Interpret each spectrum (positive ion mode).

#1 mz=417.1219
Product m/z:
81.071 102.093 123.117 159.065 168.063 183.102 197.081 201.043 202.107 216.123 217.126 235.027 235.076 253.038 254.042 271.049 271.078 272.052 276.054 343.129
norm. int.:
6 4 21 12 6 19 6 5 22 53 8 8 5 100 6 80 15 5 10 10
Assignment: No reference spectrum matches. No formula scored well. By mass alone: 159.065 C7H11O4+, 123.117 C9H15+. Observed at 2.9 min.

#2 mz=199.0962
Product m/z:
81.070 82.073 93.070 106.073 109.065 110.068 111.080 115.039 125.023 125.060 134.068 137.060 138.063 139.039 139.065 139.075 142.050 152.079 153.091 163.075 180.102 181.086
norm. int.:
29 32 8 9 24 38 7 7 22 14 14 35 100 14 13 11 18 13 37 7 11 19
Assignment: Likely formula C10H14O4 ([M+H]+, ion C10H15O4+). Observed at 2.9 min.

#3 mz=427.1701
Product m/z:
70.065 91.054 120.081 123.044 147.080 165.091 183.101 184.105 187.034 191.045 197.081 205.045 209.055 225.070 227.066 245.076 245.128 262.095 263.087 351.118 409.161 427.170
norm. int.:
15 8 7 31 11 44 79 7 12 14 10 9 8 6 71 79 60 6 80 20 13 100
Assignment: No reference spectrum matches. Tentative formulas, best first: C19H27N2O9+ 0.89. If right, neutral C19H26N2O9, [M+H]+. Assuming C19H27N2O9+: assigned ions: 409.161 C19H25N2O8+, 351.118 C16H19N2O7+, 263.087 C9H15N2O7+, 245.128 C14H17N2O2+, 245.076 C9H13N2O6+, 227.066 C9H11N2O5+, 209.055 C9H9N2O4+, 205.045 C6H9N2O6+, 197.081 C10H13O4+, 191.045 C9H7N2O3+, 187.034 C6H7N2O5+, 183.101 C10H15O3+, 165.091 C10H13O2+, 147.080 C10H11O+, 123.044 C7H7O2+, 120.081 C8H10N+, 91.054 C7H7+, 70.065 C4H8N+. Observed at 3.0 min.

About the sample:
Organism or sample type: Alternaria
Acquired on: Q Exactive
Preparation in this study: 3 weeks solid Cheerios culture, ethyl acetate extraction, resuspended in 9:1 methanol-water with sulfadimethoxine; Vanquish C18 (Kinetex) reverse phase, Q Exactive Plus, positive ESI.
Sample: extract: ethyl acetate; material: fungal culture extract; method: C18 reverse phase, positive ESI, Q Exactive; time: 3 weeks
Data set: Chemical and Genetic Fungal Diversity
Tags: LCMS, ALTERNARIA
